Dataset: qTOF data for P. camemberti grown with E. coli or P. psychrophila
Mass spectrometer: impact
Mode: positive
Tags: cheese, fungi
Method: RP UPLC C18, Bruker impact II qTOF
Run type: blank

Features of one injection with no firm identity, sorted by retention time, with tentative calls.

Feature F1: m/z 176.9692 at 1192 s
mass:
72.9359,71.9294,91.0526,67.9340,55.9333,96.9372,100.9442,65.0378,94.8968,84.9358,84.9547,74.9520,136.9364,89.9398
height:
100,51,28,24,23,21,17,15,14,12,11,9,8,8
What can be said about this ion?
Likely inorganic or metal-containing ion.

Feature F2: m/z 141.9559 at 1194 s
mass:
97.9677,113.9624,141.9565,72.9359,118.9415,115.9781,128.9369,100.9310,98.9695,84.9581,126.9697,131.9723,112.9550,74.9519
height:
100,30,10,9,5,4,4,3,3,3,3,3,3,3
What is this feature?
Likely inorganic or metal-containing ion.

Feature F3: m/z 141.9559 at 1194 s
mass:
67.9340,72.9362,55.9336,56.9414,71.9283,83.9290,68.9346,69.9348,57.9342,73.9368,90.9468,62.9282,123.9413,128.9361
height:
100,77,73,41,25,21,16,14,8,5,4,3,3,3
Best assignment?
Likely inorganic or metal-containing ion.

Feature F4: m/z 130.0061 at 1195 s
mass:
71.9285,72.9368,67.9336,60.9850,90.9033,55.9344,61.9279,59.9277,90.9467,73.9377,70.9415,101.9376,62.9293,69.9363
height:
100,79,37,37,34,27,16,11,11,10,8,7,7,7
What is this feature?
Likely inorganic or metal-containing ion.

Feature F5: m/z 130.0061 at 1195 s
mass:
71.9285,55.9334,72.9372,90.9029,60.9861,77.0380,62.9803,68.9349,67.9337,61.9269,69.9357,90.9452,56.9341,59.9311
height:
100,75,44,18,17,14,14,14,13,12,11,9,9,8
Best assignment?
Likely inorganic or metal-containing ion.

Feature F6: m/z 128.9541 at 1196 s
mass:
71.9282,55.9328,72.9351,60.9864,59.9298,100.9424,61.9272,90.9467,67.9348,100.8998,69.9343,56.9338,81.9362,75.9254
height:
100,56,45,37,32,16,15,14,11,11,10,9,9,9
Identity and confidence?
Likely inorganic or metal-containing ion.

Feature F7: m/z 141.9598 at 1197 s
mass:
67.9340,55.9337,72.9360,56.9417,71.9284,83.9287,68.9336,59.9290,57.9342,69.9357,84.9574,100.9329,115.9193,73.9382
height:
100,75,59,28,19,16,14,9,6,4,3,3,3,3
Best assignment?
Likely inorganic or metal-containing ion.

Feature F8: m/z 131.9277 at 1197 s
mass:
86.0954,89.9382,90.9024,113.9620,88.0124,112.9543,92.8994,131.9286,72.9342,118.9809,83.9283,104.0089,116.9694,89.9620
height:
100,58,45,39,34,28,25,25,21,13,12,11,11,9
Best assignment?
Likely inorganic or metal-containing ion.

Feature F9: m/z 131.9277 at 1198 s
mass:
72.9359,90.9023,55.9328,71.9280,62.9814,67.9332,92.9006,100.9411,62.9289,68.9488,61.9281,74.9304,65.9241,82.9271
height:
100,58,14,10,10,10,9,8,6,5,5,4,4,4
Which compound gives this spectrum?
Likely inorganic or metal-containing ion.

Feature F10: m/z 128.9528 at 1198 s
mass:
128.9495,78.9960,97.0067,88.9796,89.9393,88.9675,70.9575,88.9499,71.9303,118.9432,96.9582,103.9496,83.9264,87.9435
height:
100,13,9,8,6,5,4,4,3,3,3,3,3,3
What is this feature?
Likely inorganic or metal-containing ion.

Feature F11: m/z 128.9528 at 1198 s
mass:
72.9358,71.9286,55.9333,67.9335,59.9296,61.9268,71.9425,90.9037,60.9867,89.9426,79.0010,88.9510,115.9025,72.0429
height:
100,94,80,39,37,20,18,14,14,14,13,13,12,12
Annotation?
Likely inorganic or metal-containing ion.

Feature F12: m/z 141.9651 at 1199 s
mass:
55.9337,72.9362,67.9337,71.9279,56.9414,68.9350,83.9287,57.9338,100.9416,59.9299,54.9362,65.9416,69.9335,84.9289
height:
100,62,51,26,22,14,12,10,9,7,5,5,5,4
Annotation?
Likely inorganic or metal-containing ion.

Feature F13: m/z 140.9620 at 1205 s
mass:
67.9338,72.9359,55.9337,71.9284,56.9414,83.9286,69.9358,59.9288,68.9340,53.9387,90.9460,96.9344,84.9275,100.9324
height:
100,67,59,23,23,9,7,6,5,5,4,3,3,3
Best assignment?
Likely inorganic or metal-containing ion.

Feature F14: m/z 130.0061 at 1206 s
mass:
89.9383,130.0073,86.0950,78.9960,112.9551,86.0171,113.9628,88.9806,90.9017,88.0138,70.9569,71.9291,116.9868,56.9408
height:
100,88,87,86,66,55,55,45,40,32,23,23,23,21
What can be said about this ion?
Likely inorganic or metal-containing ion.

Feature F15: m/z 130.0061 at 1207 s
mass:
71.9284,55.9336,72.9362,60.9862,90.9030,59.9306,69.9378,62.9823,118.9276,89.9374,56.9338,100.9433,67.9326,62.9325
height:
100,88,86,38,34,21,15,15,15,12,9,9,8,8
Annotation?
Likely inorganic or metal-containing ion.
